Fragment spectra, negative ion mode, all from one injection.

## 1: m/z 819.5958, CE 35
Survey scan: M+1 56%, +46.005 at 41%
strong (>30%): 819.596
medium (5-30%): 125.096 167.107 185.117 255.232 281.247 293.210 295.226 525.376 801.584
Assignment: Ion formula probably C48H83O10-. Retention 193 s.
Fragment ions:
819.596: C48H83O10- (precursor)
801.584: C48H81O9-
525.376: C30H53O7-
295.226: C18H31O3-
293.210: C18H29O3-
281.247: C18H33O2-
255.232: C16H31O2-
185.117: C10H17O3-
167.107: C10H15O2-
125.096: C8H13O-

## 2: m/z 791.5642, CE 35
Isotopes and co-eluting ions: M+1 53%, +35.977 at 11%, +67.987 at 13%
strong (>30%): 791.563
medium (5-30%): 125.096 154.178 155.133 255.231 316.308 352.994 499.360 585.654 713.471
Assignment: Ion formula C46H79O10-; adduct and structure open. A better scan would help confirm this. Retention 194 s.

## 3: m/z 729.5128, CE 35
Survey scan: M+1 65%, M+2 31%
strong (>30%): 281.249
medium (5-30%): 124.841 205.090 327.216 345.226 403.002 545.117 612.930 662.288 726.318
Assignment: Formula candidates: C40H73O11- (score 0.14, explains 41%). Retention 194 s.

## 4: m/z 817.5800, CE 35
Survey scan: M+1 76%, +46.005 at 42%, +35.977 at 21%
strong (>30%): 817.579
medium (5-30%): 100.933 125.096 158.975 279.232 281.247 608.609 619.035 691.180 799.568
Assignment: Ion formula probably C48H81O10-. The call may need more than this one scan. Retention 195 s.

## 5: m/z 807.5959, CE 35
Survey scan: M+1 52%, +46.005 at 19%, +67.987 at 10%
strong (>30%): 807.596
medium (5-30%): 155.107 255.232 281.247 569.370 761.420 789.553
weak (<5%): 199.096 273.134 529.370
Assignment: Ion formula probably C47H83O10-. (p = 0.71). Retention 195 s.
Fragment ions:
807.596: C47H83O10- (precursor)
569.370: C31H53O9-
529.370: C29H53O8-
281.247: C18H33O2-
273.134: C13H21O6-
255.232: C16H31O2-
199.096: C10H15O4-
155.107: C9H15O2-

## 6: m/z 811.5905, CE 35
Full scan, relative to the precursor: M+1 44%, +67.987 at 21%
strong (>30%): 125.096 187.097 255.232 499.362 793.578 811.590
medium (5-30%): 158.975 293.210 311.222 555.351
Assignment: Ion formula probably C46H83O11-. (p = 0.79). Retention 196 s.
Fragment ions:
811.590: C46H83O11- (precursor)
793.578: C46H81O10-
555.351: C30H51O9-
499.362: C28H51O7-
311.222: C18H31O4-
293.210: C18H29O3-
255.232: C16H31O2-
187.097: C9H15O4-
125.096: C8H13O-

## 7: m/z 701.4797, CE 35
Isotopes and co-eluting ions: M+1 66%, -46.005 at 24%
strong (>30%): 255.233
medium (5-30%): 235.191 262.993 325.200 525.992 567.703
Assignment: Formula candidates: C38H70O9P- (score 0.15, explains 72%). Retention 197 s.

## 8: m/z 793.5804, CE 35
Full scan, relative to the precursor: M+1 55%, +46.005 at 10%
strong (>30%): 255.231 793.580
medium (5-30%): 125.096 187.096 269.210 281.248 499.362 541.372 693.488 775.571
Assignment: Ion formula probably C46H81O10-. Retention 197 s.
Fragment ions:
793.580: C46H81O10- (precursor)
775.571: C46H79O9-
693.488: C40H69O9-
541.372: C30H53O8-
499.362: C28H51O7-
281.248: C18H33O2-
269.210: C16H29O3-
255.231: C16H31O2-
187.096: C9H15O4-
125.096: C8H13O-

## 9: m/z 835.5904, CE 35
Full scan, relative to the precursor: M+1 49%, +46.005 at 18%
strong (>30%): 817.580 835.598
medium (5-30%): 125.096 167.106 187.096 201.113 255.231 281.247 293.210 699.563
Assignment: Losses from the precursor: H2O to 817.580. Retention 197 s.

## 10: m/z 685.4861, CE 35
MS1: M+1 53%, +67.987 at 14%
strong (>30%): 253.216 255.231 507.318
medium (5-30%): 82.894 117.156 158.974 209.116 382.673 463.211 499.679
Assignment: Formula candidates: C38H69O10- (score 0.50, explains 44%). Retention 197 s.

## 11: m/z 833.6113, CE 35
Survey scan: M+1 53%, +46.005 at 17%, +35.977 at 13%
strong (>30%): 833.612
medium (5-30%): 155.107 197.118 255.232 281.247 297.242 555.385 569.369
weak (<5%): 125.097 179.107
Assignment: Ion formula probably C49H85O10-. Retention 198 s.
Fragment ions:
833.612: C49H85O10- (precursor)
569.369: C31H53O9-
555.385: C31H55O8-
297.242: C18H33O3-
281.247: C18H33O2-
255.232: C16H31O2-
197.118: C11H17O3-
179.107: C11H15O2-
155.107: C9H15O2-
125.097: C8H13O-

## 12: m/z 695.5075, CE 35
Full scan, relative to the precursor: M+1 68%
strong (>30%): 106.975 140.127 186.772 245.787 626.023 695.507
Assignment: Likely inorganic or metal-containing ion. (p = 0.65). Retention 198 s.

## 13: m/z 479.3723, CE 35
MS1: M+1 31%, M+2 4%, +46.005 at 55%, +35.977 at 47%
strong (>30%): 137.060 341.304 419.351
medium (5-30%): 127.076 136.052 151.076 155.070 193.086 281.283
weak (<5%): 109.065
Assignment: Ion formula probably C29H51O5-. (p = 0.81). Retention 198 s.
Fragment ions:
419.351: C27H47O3-
341.304: C21H41O3-
281.283: C19H37O-
193.086: C11H13O3-
155.070: C8H11O3-
151.076: C9H11O2-
137.060: C8H9O2-
127.076: C7H11O2-
109.065: C7H9O-

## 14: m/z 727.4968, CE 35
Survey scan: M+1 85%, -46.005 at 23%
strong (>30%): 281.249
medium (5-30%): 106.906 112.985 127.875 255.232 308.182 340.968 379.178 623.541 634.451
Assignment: Ion formula probably C40H71O11-. Another ion of the same compound would help confirm this. (p = 0.51). Retention 199 s.
Fragment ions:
379.178: C20H27O7-
281.249: C18H33O2-
255.232: C16H31O2-

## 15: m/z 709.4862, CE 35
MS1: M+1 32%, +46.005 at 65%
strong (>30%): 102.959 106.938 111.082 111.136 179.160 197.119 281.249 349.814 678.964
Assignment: Ion formula C38H70NaO10-; adduct and structure open. Another ion of the same compound would help confirm this. Much of the strong signal is not assigned to this ion. Retention 199 s.

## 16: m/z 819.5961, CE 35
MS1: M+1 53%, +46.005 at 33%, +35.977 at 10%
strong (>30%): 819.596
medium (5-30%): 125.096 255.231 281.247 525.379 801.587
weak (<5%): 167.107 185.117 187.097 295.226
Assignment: Ion formula probably C48H83O10-. Retention 200 s.
Fragment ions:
819.596: C48H83O10- (precursor)
801.587: C48H81O9-
525.379: C30H53O7-
295.226: C18H31O3-
281.247: C18H33O2-
255.231: C16H31O2-
187.097: C9H15O4-
185.117: C10H17O3-
167.107: C10H15O2-
125.096: C8H13O-

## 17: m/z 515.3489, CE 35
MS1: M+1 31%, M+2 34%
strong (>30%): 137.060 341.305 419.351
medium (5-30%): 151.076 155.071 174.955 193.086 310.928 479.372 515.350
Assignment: Ion formula probably C29H52ClO5-. (p = 0.67). Retention 200 s.
Fragment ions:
515.350: C29H52ClO5- (precursor)
479.372: C29H51O5-
419.351: C27H47O3-
341.305: C21H41O3-
193.086: C11H13O3-
155.071: C8H11O3-
151.076: C9H11O2-
137.060: C8H9O2-

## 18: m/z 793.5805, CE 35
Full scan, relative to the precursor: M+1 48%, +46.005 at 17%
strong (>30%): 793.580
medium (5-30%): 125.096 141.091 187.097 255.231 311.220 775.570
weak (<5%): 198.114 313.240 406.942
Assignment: C46H81O10-; most likely C46H82O10 as [M-H]-. No structure assigned. Class: Glycerolipids. A better scan would help confirm this. (p = 0.82). Retention 200 s.
Fragment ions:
793.580: C46H81O10- (precursor)
775.570: C46H79O9-
313.240: C18H33O4-
311.220: C18H31O4-
255.231: C16H31O2-
187.097: C9H15O4-
141.091: C8H13O2-
125.096: C8H13O-

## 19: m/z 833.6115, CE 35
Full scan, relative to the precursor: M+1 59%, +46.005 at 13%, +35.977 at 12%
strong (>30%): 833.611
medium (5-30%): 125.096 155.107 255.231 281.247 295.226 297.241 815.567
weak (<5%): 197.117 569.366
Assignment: Ion formula probably C49H85O10-. Retention 201 s.
Fragment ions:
833.611: C49H85O10- (precursor)
569.366: C31H53O9-
297.241: C18H33O3-
295.226: C18H31O3-
281.247: C18H33O2-
255.231: C16H31O2-
197.117: C11H17O3-
155.107: C9H15O2-
125.096: C8H13O-

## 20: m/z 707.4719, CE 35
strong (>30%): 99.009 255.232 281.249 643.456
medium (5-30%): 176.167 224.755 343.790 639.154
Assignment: Ion formula probably C38H66F3O8-. Another ion of the same compound would help confirm this. (p = 0.55) The spectrum may be mixed. Retention 202 s.
Fragment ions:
281.249: C18H33O2-
255.232: C16H31O2-

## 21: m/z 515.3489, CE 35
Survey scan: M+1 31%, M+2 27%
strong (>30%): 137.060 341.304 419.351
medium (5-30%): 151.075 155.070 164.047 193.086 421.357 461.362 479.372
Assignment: Ion formula probably C29H52ClO5-. (p = 0.67). Retention 203 s.
Fragment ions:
479.372: C29H51O5-
461.362: C29H49O4-
419.351: C27H47O3-
341.304: C21H41O3-
193.086: C11H13O3-
155.070: C8H11O3-
151.075: C9H11O2-
137.060: C8H9O2-

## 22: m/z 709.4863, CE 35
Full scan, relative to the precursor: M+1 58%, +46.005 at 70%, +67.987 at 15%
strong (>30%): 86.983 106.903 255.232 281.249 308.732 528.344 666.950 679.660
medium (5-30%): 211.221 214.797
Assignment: Ion formula C38H70NaO10-; adduct and structure open. Another ion of the same compound would help confirm this. Much of the strong signal is not assigned to this ion. Retention 205 s.

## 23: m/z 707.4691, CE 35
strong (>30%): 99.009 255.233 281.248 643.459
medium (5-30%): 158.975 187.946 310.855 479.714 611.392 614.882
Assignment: Ion formula probably C40H67O10-. A better scan would help confirm this. (p = 0.81) The spectrum may be mixed. Retention 206 s.
Fragment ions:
643.459: C39H63O7-
611.392: C37H55O7-
281.248: C18H33O2-
255.233: C16H31O2-
99.009: C4H3O3-

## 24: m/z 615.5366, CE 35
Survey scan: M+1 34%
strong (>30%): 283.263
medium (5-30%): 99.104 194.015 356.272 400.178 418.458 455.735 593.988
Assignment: Ion formula C40H71O4-; adduct and structure open. A better scan would help confirm this. (p = 0.92). Retention 206 s.
Fragment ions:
283.263: C18H35O2-

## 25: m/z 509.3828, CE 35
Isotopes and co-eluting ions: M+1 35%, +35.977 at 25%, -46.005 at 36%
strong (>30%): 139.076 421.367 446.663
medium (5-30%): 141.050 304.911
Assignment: Ion formula C30H53O6-; adduct and structure open. A better scan would help confirm this. (p = 0.94). Retention 208 s.
Fragment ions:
421.367: C27H49O3-
139.076: C8H11O2-

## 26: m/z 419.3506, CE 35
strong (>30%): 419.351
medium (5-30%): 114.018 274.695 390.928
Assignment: Ion formula probably C27H47O3-. Another ion of the same compound would help confirm this. The spectrum may be mixed. Retention 208 s.

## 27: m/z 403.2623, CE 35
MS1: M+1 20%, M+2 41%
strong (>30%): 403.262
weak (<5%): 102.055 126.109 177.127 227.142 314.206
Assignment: C28H35O2-; most likely C28H36O2 as [M-H]-. No structure assigned. A better scan would help confirm this. (p = 0.92). Retention 209 s.
Fragment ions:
403.262: C28H35O2- (precursor)
227.142: C16H19O-
177.127: C12H17O-

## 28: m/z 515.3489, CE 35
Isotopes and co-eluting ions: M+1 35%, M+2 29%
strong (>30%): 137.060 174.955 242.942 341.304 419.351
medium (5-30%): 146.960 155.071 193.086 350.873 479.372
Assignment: Ion formula probably C29H52ClO5-. (p = 0.67). Retention 209 s.
Fragment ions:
479.372: C29H51O5-
419.351: C27H47O3-
341.304: C21H41O3-
193.086: C11H13O3-
155.071: C8H11O3-
137.060: C8H9O2-

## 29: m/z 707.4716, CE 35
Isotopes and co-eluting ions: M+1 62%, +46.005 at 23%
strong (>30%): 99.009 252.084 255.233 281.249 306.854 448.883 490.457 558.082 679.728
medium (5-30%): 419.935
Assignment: Ion formula probably C40H67O10-. A better scan would help confirm this. (p = 0.83). Retention 209 s.
Fragment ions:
281.249: C18H33O2-
255.233: C16H31O2-
99.009: C4H3O3-

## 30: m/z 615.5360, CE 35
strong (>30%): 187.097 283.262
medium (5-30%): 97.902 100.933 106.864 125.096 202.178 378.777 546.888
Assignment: Ion formula probably C40H71O4-. A better scan would help confirm this. (p = 0.82). Retention 210 s.
Fragment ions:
283.262: C18H35O2-
187.097: C9H15O4-
125.096: C8H13O-

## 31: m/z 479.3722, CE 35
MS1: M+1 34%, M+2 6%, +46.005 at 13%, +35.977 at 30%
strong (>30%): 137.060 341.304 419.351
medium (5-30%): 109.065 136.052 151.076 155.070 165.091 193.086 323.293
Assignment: Ion formula probably C29H51O5-. (p = 0.81). Retention 210 s.
Fragment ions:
419.351: C27H47O3-
341.304: C21H41O3-
323.293: C21H39O2-
193.086: C11H13O3-
165.091: C10H13O2-
155.070: C8H11O3-
151.076: C9H11O2-
137.060: C8H9O2-
109.065: C7H9O-

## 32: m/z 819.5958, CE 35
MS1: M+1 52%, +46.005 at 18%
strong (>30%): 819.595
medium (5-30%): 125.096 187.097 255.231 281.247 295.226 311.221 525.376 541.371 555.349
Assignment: Ion formula probably C48H83O10-. Retention 211 s.
Fragment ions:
819.595: C48H83O10- (precursor)
555.349: C30H51O9-
541.371: C30H53O8-
525.376: C30H53O7-
311.221: C18H31O4-
295.226: C18H31O3-
281.247: C18H33O2-
255.231: C16H31O2-
187.097: C9H15O4-
125.096: C8H13O-

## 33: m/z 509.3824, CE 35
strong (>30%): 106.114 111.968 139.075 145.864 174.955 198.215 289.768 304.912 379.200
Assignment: Ion formula C30H53O6-; adduct and structure open. A better scan would help confirm this. Much of the strong signal is not assigned to this ion. The spectrum may be mixed. Retention 211 s.

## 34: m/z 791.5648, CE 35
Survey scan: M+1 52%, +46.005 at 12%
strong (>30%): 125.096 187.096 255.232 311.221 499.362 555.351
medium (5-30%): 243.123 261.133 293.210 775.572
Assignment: Ion formula probably C46H79O10-. Retention 212 s.
Fragment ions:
555.351: C30H51O9-
499.362: C28H51O7-
311.221: C18H31O4-
293.210: C18H29O3-
261.133: C12H21O6-
255.232: C16H31O2-
243.123: C12H19O5-
187.096: C9H15O4-
125.096: C8H13O-

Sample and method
Organism or sample type: Homo sapiens
Instrument: Obitrap ID-X Tribrid
Run details: decomposition stage: Fresh; time: 2-10 days (fresh, pre-placement); material: tibial bone; clinical group: deceased body donor; method: HILIC, negative ESI, metabolomics
Study: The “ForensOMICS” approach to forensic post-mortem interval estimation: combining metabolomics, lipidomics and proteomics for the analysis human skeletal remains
